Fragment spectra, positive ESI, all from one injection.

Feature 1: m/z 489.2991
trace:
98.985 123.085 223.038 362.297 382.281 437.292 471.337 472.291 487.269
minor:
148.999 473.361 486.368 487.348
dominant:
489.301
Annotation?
Tentative composition C23H47NaO7P+. This scan alone may not settle the call. Retention 10.4 min.

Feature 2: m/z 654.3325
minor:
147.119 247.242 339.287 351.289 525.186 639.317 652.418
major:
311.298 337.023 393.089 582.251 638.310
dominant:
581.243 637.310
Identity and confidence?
Tentative composition C33H54NO8P2+. The call may need more than this one scan. Confidence 0.55. Retention 10.4 min.
Annotated peaks: 147.119 C11H15+ | 247.242 C18H31+ | 311.298 C20H39O2+ | 339.287 C21H39O3+ | 351.289 C22H39O3+ | 393.089 C15H23O8P2+ | 525.186 C25H35O8P2+ | 581.243 C29H43O8P2+ (loss of C4H11N) | 637.310 C33H51O8P2+ (loss of NH3)

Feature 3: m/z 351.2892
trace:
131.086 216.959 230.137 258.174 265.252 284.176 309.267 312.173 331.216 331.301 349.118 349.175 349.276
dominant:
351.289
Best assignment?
The ion is C20H40NaO3+. Another ion of the same compound would help confirm this. Retention 10.4 min.

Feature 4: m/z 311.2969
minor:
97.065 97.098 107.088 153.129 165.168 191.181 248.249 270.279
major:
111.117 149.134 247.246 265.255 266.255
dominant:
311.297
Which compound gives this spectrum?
Ion C20H39O2+, likely [M+H]+ of C20H38O2; structure open. Retention 10.4 min.

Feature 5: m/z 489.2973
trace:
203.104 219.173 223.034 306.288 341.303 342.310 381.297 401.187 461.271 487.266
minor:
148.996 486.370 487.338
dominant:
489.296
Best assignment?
Tentative composition C23H47NaO7P+. This scan alone may not settle the call. Retention 10.4 min.

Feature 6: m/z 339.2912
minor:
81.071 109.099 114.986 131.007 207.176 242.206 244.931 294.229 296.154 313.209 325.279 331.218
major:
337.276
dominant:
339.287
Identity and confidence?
The ion is C21H39O3+. This scan alone may not settle the call. Retention 10.4 min.

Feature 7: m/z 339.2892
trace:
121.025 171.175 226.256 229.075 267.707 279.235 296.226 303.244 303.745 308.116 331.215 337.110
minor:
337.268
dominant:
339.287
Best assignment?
The ion is C21H39O3+. This scan alone may not settle the call. Retention 10.4 min.

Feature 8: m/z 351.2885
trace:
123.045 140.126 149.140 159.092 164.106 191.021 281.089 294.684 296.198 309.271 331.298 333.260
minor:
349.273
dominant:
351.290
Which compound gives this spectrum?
The ion is C20H40NaO3+. Another ion of the same compound would help confirm this. Retention 10.4 min.

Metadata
Sample origin: Mus musculus
Mass spectrometer: maXis
Preparation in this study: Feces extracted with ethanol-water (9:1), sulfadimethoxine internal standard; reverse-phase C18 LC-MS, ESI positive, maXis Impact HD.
Run details: material: feces; method: reverse phase C18, ESI positive, maXis Impact HD; extract: ethanol-water (9:1); treatment: high-fat diet; strain: C57Bl/6; time: 11 months; antibiotics: none; health: SI, NASH, obese
Study: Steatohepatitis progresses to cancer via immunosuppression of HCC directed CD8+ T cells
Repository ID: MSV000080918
